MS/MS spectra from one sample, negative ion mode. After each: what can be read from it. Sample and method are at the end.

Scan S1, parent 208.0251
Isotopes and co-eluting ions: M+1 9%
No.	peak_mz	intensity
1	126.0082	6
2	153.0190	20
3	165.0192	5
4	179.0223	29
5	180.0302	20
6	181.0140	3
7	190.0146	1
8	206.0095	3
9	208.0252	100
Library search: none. Formula: undetermined. Neutral losses: CO to 180.0302, HNCO to 165.0192. tR 24.1 min. Collision energy 35.

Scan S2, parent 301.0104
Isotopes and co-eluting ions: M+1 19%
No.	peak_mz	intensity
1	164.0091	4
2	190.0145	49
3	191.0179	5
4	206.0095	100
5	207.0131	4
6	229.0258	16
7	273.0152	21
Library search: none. Formula: undetermined. Neutral losses: CO to 273.0152. tR 23.4 min. Collision energy 35.

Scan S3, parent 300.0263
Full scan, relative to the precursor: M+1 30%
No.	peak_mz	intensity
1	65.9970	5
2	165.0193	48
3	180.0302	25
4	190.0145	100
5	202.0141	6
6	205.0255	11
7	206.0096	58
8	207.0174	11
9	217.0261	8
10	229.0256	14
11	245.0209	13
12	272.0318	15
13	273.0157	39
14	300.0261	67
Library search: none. Formula: undetermined. Neutral losses: HCN to 273.0157, CO to 272.0318. tR 24.8 min. Collision energy 35.

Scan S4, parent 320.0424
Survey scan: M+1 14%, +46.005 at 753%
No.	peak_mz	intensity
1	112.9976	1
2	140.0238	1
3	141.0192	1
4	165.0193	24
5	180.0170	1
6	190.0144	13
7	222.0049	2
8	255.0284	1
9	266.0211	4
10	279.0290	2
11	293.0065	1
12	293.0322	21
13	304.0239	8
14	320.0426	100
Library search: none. Formula: undetermined. Neutral losses: HCN to 293.0322. tR 25.5 min. Collision energy 35.

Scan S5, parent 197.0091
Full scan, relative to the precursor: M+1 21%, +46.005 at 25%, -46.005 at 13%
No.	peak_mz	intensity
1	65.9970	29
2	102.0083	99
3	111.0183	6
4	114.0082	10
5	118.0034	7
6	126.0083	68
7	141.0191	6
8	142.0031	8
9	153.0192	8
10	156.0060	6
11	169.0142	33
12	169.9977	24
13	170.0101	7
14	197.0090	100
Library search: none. Formula: undetermined. Neutral losses: HCN to 169.9977, CO to 169.0142. tR 24.8 min. Collision energy 35.

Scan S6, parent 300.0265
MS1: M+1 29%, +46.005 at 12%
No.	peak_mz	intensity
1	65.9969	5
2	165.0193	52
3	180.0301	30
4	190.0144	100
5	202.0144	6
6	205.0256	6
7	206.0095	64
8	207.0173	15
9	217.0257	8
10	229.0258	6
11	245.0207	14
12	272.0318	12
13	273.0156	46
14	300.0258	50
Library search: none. Formula: undetermined. Neutral losses: HCN to 273.0156, CO to 272.0318. tR 25.5 min. Collision energy 35.

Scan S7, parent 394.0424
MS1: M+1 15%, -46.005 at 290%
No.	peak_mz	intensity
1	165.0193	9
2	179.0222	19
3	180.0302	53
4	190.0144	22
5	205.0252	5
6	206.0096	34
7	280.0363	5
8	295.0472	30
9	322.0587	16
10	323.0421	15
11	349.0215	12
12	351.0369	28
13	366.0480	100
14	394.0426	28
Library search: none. Formula: undetermined. Neutral losses: CO to 366.0480, HNCO to 351.0369, CH3NO to 349.0215. tR 23.3 min. Collision energy 35.

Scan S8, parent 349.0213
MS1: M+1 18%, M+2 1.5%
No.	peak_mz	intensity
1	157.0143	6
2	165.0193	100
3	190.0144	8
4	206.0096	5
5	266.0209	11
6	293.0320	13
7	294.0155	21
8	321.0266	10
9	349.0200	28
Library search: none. Ranked ion formulas (unconfirmed): C9H10N4O9P-, score 0.08. tR 24.1 min. Collision energy 35.

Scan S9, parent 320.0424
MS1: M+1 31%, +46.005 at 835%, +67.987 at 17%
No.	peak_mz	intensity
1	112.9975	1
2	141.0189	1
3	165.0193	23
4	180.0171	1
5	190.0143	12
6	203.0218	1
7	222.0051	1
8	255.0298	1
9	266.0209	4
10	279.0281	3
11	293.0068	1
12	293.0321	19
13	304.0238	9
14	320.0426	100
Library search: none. Formula: undetermined. Neutral losses: HCN to 293.0321. tR 24.3 min. Collision energy 35.

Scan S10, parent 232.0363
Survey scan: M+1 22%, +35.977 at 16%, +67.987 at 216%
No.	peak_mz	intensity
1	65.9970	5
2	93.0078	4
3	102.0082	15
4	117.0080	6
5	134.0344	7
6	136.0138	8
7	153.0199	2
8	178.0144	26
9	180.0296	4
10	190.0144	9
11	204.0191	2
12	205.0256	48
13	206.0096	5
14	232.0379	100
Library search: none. Ranked ion formulas (unconfirmed): C10H6N3O4-, score 0.20. Neutral losses: HCN to 205.0256. tR 25.0 min. Collision energy 35.

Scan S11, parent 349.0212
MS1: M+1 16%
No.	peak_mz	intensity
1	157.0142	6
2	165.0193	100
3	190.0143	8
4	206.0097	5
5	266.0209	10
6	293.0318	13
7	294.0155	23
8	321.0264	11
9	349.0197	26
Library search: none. Ranked ion formulas (unconfirmed): C9H10N4O9P-, score 0.09. Neutral losses: CO to 321.0264. tR 23.7 min. Collision energy 35.

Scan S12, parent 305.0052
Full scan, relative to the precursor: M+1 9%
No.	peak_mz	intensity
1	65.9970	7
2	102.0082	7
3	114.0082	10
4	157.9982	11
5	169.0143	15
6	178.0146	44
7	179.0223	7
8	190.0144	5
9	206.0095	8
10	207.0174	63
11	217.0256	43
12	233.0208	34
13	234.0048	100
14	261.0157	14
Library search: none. Formula: undetermined. Neutral losses: CO2 to 261.0157. tR 24.0 min. Collision energy 35.

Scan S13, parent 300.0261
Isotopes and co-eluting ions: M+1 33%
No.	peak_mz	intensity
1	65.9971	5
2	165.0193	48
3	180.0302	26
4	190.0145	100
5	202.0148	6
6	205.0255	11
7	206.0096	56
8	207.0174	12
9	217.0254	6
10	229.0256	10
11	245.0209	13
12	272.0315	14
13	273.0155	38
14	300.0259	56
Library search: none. Formula: undetermined. Neutral losses: HCN to 273.0155, CO to 272.0315. tR 24.0 min. Collision energy 35.

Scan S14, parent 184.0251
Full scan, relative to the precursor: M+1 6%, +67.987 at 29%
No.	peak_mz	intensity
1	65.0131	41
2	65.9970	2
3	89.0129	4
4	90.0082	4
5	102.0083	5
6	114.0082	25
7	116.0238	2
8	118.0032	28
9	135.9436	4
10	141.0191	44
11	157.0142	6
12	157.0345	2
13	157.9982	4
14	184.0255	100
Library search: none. Formula: undetermined. Neutral losses: HCN to 157.0142, HNCO to 141.0191. tR 23.2 min. Collision energy 35.

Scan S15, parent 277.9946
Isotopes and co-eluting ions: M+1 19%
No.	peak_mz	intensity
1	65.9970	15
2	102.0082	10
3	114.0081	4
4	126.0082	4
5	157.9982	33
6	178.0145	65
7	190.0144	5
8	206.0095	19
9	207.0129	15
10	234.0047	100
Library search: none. Formula: undetermined. Neutral losses: CO2 to 234.0047. tR 23.9 min. Collision energy 35.

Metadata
This injection: blank injection
